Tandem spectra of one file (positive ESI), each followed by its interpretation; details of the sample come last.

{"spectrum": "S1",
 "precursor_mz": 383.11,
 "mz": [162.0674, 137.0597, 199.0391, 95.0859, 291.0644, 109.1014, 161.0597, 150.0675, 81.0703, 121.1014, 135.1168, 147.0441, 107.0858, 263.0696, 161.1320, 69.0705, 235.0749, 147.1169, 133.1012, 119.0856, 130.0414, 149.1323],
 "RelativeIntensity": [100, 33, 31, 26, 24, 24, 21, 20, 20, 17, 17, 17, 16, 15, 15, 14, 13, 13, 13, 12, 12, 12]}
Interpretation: By mass alone: 149.1323 C11H17+, 147.1169 C11H15+, 119.0856 C9H11+, 109.1014 C8H13+, 107.0858 C8H11+, 95.0859 C7H11+, 81.0703 C6H9+, 69.0705 C5H9+. No confident formula. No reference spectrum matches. tR 7.9 min.

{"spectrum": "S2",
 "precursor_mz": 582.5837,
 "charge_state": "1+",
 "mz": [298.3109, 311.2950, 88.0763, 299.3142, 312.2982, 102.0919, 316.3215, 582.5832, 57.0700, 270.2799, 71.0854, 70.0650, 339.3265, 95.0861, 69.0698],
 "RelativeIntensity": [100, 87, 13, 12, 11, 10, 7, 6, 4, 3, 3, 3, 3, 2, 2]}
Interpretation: By mass alone: 102.0919 C5H12NO+, 88.0763 C4H10NO+. No confident formula. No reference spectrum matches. tR 8.0 min.

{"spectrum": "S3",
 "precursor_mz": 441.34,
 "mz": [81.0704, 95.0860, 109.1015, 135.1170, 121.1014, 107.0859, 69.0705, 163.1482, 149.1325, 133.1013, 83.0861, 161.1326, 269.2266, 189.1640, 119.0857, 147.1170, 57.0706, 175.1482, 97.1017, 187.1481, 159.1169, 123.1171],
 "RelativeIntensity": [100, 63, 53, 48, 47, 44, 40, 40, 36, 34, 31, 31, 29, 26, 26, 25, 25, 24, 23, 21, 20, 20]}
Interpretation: By mass alone: 163.1482 C12H19+, 161.1326 C12H17+, 159.1169 C12H15+, 149.1325 C11H17+, 147.1170 C11H15+, 123.1171 C9H15+, 119.0857 C9H11+, 109.1015 C8H13+, 107.0859 C8H11+, 97.1017 C7H13+, 95.0860 C7H11+, 83.0861 C6H11+, 81.0704 C6H9+. No confident formula. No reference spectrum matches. tR 8.0 min.

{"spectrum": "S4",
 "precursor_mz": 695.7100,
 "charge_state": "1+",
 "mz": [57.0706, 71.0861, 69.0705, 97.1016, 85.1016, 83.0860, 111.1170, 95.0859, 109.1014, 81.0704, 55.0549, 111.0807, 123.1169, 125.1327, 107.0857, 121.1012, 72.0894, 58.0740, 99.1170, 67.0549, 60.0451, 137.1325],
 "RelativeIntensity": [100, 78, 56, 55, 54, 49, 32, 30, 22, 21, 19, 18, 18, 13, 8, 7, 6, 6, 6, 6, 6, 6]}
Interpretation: By mass alone: 137.1325 C10H17+, 125.1327 C9H17+, 123.1169 C9H15+, 111.1170 C8H15+, 111.0807 C7H11O+, 109.1014 C8H13+, 107.0857 C8H11+, 99.1170 C7H15+, 97.1016 C7H13+, 95.0859 C7H11+, 85.1016 C6H13+, 83.0860 C6H11+, 81.0704 C6H9+, 71.0861 C5H11+. No confident formula. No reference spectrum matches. tR 8.1 min.

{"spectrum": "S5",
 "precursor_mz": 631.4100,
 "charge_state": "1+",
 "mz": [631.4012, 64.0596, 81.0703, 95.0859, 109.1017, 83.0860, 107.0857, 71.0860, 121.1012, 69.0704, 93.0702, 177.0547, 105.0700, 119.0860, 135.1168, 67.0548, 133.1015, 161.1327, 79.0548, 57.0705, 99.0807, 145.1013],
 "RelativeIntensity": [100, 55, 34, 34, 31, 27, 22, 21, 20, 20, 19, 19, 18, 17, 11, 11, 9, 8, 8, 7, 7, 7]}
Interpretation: By mass alone: 161.1327 C12H17+, 145.1013 C11H13+, 119.0860 C9H11+, 109.1017 C8H13+, 107.0857 C8H11+, 105.0700 C8H9+, 99.0807 C6H11O+, 95.0859 C7H11+, 93.0702 C7H9+, 83.0860 C6H11+, 81.0703 C6H9+, 79.0548 C6H7+, 71.0860 C5H11+, 69.0704 C5H9+, 67.0548 C5H7+. No confident formula. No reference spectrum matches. tR 8.1 min.

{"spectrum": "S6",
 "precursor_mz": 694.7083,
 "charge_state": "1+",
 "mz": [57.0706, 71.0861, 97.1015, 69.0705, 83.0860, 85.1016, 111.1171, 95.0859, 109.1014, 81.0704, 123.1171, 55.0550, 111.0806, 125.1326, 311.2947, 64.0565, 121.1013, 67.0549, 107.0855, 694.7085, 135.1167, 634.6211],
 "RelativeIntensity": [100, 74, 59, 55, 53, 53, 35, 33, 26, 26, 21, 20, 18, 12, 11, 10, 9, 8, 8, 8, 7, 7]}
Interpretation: By mass alone: 125.1326 C9H17+, 123.1171 C9H15+, 111.1171 C8H15+, 111.0806 C7H11O+, 109.1014 C8H13+, 107.0855 C8H11+, 97.1015 C7H13+, 95.0859 C7H11+, 85.1016 C6H13+, 83.0860 C6H11+, 81.0704 C6H9+, 71.0861 C5H11+, 69.0705 C5H9+. No confident formula. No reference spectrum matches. tR 8.2 min.

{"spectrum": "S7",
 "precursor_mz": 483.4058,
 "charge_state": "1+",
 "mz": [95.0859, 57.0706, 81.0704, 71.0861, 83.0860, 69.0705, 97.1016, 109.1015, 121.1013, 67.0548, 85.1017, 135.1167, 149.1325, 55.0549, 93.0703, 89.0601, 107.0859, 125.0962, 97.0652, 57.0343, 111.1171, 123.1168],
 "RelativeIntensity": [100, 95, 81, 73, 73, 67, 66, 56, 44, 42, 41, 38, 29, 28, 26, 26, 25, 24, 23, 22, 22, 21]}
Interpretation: By mass alone: 149.1325 C11H17+, 125.0962 C8H13O+, 123.1168 C9H15+, 111.1171 C8H15+, 109.1015 C8H13+, 107.0859 C8H11+, 97.1016 C7H13+, 97.0652 C6H9O+, 95.0859 C7H11+, 93.0703 C7H9+, 89.0601 C4H9O2+, 85.1017 C6H13+, 83.0860 C6H11+, 81.0704 C6H9+, 71.0861 C5H11+, 67.0548 C5H7+. Often a marker: 89.0601 (polyethylene glycol unit); isomers are possible. No confident formula. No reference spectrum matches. tR 8.2 min.

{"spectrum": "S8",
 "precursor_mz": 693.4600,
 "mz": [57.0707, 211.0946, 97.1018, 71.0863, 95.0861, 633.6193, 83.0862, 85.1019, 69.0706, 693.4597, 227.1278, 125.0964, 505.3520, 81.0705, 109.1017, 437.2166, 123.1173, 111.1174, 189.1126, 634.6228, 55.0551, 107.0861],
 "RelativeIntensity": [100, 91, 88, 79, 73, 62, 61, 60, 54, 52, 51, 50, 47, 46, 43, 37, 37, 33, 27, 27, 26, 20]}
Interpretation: By mass alone: 125.0964 C8H13O+, 123.1173 C9H15+, 111.1174 C8H15+, 109.1017 C8H13+, 107.0861 C8H11+, 97.1018 C7H13+, 95.0861 C7H11+, 83.0862 C6H11+. No confident formula. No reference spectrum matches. tR 8.2 min.

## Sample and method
Organism or sample type: Euphorbiaceae
MS platform: Q-Exactive Plus
Preparation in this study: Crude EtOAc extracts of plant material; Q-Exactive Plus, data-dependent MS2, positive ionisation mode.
Sample metadata: method: Q-Exactive Plus, ddMS2, positive mode; material: plant crude extract; setting: New Caledonia; extract: ethyl acetate
Study: New Caledonian Euphorbiaceae part1
Repository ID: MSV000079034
